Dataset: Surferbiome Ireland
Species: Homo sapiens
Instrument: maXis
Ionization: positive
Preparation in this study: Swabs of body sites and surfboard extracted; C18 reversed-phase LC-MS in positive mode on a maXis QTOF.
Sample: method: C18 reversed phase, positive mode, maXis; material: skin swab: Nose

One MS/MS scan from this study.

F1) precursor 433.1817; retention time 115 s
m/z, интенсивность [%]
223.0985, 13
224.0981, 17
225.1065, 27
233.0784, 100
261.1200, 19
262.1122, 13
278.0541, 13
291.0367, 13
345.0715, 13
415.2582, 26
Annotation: Formula: undetermined. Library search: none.
